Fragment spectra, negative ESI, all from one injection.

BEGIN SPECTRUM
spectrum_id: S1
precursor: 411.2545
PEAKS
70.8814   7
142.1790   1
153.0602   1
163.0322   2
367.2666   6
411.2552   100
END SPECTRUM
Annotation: Tentative composition C26H35O4-. A better scan would help confirm this. Observed at 2.7 min. CE 21.5.

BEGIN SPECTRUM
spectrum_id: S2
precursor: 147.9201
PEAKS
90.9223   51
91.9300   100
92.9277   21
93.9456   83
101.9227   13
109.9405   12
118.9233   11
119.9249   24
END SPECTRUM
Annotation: Reads as inorganic or metal-containing ion. Observed at 2.7 min. CE 21.5.

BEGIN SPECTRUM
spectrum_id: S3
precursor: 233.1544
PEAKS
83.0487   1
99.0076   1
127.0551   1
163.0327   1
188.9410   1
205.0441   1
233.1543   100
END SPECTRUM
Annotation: Tentative composition C15H21O2-. May be an in-source fragment. Observed at 2.7 min. CE 21.5.

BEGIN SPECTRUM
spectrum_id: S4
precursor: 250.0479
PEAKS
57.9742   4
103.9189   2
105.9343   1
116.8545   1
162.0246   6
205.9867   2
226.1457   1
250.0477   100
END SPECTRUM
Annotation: Tentative composition C11H12N3S2-. The spectrum may be mixed. Observed at 2.7 min. CE 21.5.

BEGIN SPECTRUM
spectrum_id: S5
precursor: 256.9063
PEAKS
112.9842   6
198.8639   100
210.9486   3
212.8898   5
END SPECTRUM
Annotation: Reads as inorganic or metal-containing ion. Observed at 2.7 min. CE 21.5.

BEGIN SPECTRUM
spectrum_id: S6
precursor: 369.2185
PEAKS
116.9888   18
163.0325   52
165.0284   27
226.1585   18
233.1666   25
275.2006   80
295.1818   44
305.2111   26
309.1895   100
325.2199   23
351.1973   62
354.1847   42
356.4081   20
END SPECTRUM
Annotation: Tentative composition C22H29N2O3-. A better scan would help confirm this. The spectrum may be mixed. Observed at 2.7 min. CE 21.5.

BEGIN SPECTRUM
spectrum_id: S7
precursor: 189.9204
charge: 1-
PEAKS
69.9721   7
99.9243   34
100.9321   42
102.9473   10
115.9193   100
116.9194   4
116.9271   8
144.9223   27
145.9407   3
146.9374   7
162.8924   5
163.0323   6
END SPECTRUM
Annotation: Reads as inorganic or metal-containing ion. Observed at 2.7 min. CE 21.5.

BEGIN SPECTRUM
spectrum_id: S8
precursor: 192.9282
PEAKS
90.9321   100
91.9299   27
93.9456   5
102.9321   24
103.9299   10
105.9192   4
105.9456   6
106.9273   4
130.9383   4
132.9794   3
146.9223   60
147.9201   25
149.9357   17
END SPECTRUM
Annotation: Reads as inorganic or metal-containing ion. Observed at 2.7 min. CE 21.5.

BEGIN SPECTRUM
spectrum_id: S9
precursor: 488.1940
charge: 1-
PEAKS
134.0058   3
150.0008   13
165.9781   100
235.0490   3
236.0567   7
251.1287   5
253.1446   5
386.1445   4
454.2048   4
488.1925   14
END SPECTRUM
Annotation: Likely formula C26H35NO4S2 ([M-H]-, ion C26H34NO4S2-). Observed at 2.7 min. CE 21.5.
Fragment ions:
  m/z 165.9781 C7H4NS2-
  m/z 236.0567 C12H14NS2-
  m/z 251.1287 C14H19O4-
  m/z 253.1446 C14H21O4-
  m/z 488.1925 precursor

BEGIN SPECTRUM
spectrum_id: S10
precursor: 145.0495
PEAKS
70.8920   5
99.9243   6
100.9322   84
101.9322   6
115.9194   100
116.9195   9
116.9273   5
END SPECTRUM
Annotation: Reads as inorganic or metal-containing ion. The spectrum may be mixed. Observed at 2.7 min. CE 21.5.

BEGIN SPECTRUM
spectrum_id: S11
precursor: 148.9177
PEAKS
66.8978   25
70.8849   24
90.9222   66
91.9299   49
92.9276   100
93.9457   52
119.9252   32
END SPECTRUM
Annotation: Reads as inorganic or metal-containing ion. Observed at 2.7 min. CE 21.5.

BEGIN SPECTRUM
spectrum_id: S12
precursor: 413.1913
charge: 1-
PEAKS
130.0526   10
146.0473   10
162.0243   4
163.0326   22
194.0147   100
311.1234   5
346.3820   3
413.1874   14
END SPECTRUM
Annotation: Tentative composition C23H29N2O3S-. Observed at 2.7 min. CE 21.5.
Fragment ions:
  m/z 163.0326 C8H7N2S-
  m/z 194.0147 C8H6N2O2S-•
  m/z 413.1874 precursor

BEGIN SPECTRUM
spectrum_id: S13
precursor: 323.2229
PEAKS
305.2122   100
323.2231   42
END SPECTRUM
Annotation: Likely formula C19H32O4 ([M-H]-, ion C19H31O4-). Observed at 2.7 min. CE 21.5.
Fragment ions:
  m/z 305.2122 C19H29O3-
  m/z 323.2231 precursor

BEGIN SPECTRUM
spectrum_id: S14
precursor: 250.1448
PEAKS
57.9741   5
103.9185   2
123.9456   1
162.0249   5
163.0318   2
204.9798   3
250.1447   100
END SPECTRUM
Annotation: Reads as inorganic or metal-containing ion. A better scan would help confirm this. The spectrum may be mixed. Observed at 2.7 min. CE 21.5.

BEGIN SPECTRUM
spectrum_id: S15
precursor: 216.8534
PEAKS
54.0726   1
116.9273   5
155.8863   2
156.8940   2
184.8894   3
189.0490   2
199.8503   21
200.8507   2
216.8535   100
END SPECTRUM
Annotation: Reads as inorganic or metal-containing ion. Observed at 2.7 min. CE 21.5.

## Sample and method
Organism: Solanum lycopersicum
MS platform: Thermo Q Exactive Plus Orbitrap
Study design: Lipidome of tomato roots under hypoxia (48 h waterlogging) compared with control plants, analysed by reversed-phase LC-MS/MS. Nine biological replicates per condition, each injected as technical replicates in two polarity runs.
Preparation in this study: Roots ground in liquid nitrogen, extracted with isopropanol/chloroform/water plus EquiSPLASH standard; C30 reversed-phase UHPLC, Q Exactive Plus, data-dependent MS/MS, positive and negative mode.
Method: C30 reversed phase, negative mode
Strain: Moneymaker
Extract: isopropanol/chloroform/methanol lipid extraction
Treatment: control (no waterlogging)
Material: roots
Dataset: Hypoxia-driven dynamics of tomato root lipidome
